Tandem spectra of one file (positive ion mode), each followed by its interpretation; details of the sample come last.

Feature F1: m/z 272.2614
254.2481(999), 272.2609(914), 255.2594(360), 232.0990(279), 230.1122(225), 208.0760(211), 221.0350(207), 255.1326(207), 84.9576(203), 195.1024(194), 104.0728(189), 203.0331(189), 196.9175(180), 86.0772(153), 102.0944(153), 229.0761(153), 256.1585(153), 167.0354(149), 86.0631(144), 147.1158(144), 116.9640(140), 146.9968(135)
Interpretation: Tentative composition C16H34NO2+. This scan alone may not settle the call. Some main peaks are unassigned, so the spectrum may be mixed. Retention time: 4.1 min.

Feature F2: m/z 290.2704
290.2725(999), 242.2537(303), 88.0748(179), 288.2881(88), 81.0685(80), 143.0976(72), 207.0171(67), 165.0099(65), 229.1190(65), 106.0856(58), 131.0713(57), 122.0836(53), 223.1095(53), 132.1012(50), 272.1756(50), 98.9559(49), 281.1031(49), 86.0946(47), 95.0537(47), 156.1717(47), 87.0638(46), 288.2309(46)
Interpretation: No annotation. Retention time: 4.0 min.

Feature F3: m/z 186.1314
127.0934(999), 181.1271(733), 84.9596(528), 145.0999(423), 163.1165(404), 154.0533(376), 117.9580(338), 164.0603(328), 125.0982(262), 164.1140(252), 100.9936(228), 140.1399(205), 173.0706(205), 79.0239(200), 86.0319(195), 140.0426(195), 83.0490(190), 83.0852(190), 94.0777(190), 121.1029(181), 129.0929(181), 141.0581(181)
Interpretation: No confident match or formula. Retention time: 3.1 min.

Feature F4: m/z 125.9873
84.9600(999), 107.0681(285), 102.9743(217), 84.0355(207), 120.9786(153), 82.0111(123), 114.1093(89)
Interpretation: Reads as inorganic or metal-containing ion. Retention time: 3.3 min.

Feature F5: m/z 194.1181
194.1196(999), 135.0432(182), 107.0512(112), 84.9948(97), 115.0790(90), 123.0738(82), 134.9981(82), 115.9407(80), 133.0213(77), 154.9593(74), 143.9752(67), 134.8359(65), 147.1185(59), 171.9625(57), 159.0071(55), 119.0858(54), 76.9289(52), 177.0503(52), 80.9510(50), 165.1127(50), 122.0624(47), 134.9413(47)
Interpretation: Tentative composition C11H16NO2+. Retention time: 2.9 min.

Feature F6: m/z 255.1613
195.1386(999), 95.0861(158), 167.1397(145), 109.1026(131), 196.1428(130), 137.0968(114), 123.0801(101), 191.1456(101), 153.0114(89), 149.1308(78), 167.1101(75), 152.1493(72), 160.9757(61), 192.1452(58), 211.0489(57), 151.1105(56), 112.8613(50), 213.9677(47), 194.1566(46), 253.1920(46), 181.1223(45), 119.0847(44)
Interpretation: Tentative composition C14H23O4+. This scan alone may not settle the call. Retention time: 3.9 min.
Annotated peaks: m/z 95.0861 C7H11+; m/z 109.1026 C8H13+; m/z 119.0847 C9H11+; m/z 123.0801 C8H11O+; m/z 137.0968 C9H13O+; m/z 181.1223 C11H17O2+ loss of C3H6O2; m/z 195.1386 C12H19O2+ loss of C2H4O2

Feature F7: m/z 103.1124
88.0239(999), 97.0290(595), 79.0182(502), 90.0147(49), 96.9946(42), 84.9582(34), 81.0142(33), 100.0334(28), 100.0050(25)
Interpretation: Likely formula C6H14O ([M+H]+, ion C6H15O+). Some main peaks are unassigned, so the spectrum may be mixed. Retention time: 3.8 min.

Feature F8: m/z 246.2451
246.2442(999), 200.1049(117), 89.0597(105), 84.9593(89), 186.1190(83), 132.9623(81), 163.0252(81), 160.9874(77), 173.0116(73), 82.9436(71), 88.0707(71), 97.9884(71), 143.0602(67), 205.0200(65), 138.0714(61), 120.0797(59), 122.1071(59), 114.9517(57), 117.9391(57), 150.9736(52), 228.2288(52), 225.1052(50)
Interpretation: Tentative composition C14H32NO2+. This scan alone may not settle the call. Retention time: 3.5 min.

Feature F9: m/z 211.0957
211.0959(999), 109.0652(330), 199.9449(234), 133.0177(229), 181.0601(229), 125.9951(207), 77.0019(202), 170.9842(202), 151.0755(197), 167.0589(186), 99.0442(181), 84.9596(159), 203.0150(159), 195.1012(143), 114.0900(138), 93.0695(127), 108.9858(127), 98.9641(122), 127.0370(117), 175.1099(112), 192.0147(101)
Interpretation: Ion formula C11H15O4+; adduct and structure open. This scan alone may not settle the call. Retention time: 2.9 min.

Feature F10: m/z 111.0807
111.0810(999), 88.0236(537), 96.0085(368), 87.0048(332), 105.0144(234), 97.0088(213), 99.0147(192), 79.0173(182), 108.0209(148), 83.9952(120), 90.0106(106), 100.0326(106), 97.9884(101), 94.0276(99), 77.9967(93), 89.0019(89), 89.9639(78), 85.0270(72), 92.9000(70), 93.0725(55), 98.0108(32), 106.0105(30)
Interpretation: Likely formula C7H10O ([M+H]+, ion C7H11O+). Some main peaks are unassigned, so the spectrum may be mixed. Retention time: 3.0 min.

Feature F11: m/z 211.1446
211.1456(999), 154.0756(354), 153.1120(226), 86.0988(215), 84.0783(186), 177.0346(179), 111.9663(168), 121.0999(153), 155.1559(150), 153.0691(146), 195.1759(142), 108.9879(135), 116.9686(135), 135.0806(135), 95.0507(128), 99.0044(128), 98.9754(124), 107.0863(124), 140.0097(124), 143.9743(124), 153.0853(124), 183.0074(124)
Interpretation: Likely formula C11H18N2O2 ([M+H]+, ion C11H19N2O2+). Some main peaks are unassigned, so the spectrum may be mixed. Retention time: 2.9 min.

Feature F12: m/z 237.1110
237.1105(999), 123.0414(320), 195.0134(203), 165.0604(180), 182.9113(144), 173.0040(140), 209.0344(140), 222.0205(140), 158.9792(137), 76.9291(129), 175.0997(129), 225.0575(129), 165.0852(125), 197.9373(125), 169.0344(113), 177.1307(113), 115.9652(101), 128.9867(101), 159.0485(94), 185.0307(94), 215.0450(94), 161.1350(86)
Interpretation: Tentative composition C11H18NaO4+. Another ion of the same compound would help confirm this. Some main peaks are unassigned, so the spectrum may be mixed. Retention time: 3.2 min.

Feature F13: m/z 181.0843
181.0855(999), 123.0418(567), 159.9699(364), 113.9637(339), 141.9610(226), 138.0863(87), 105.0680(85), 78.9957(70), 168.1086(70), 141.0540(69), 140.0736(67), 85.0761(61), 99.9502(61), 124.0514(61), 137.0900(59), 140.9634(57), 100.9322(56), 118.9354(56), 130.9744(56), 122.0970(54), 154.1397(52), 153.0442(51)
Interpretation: Unassigned. Retention time: 2.7 min.

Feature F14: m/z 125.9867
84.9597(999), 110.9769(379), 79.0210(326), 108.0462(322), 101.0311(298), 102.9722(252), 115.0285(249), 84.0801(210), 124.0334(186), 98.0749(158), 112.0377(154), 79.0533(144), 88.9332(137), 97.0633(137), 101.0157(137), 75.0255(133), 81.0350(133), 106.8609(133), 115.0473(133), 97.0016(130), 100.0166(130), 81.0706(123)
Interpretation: Reads as inorganic or metal-containing ion. This scan alone may not settle the call. Retention time: 2.6 min.

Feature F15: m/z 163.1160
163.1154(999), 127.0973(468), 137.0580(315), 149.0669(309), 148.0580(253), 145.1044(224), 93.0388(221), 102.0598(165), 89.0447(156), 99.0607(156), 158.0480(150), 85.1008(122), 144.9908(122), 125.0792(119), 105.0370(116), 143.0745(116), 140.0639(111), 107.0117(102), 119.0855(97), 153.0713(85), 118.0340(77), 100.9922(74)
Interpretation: Tentative composition C8H19OS+. This scan alone may not settle the call. Some main peaks are unassigned, so the spectrum may be mixed. Retention time: 3.2 min.

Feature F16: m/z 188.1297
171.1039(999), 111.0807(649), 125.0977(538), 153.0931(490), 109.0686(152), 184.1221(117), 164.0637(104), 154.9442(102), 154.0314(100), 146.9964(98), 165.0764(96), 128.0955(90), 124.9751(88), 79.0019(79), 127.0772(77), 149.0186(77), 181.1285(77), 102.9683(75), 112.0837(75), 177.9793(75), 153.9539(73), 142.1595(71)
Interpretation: Tentative composition C9H18NO3+. Retention time: 3.0 min.

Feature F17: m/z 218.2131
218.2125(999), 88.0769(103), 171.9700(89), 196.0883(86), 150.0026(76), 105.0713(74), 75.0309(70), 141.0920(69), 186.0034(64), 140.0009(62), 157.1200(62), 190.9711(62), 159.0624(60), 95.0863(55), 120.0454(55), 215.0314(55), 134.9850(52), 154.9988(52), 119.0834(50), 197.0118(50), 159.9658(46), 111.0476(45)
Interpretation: Tentative composition C12H28NO2+. This scan alone may not settle the call. Retention time: 3.1 min.

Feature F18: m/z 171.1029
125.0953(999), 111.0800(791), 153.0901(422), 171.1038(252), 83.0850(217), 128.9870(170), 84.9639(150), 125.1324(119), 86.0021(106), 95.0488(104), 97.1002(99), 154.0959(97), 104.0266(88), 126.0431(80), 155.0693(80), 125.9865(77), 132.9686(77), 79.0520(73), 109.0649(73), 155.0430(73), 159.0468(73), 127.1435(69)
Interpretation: Likely formula C9H14O3 ([M+H]+, ion C9H15O3+). Retention time: 3.0 min.
Annotated peaks: m/z 83.0850 C6H11+ loss of C3H4O3; m/z 95.0488 C6H7O+ loss of C3H8O2; m/z 97.1002 C7H13+ loss of C2H2O3; m/z 109.0649 C7H9O+ loss of C2H6O2; m/z 111.0800 C7H11O+ loss of C2H4O2; m/z 125.0953 C8H13O+ loss of CH2O2; m/z 153.0901 C9H13O2+ loss of H2O; m/z 155.0693 C8H11O3+ loss of CH4; m/z 171.1038 C9H15O3+ precursor

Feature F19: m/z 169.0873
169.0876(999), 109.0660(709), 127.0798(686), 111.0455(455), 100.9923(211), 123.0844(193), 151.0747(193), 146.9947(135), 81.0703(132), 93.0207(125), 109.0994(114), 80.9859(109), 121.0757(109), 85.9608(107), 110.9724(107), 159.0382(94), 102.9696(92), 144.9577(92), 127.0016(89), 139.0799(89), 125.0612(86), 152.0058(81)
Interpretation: Likely formula C9H12O3 ([M+H]+, ion C9H13O3+). Retention time: 2.9 min.

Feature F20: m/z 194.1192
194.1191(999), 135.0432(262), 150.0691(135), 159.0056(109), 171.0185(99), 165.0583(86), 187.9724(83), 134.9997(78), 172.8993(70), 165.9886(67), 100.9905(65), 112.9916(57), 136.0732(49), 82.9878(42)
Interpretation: Tentative composition C11H16NO2+. This scan alone may not settle the call. Retention time: 3.9 min.

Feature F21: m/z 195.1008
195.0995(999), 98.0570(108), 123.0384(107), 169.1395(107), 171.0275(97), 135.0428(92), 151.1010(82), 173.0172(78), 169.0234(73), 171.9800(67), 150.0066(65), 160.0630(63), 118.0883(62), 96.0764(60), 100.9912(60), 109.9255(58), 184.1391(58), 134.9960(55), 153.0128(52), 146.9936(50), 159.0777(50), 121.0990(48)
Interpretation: Tentative composition C9H16NaO3+. This scan alone may not settle the call. Retention time: 2.8 min.

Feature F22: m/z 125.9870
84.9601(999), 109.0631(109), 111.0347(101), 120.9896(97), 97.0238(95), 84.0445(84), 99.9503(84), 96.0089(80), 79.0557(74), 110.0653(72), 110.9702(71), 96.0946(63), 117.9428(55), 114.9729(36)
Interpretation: Reads as calcium adduct ion (CaC3H4NO2+). This scan alone may not settle the call. Retention time: 3.7 min.

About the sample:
Acquired on: maXis
Run type: blank
Project: CMI - UVA Fecal Metabolomics 10.11.2018
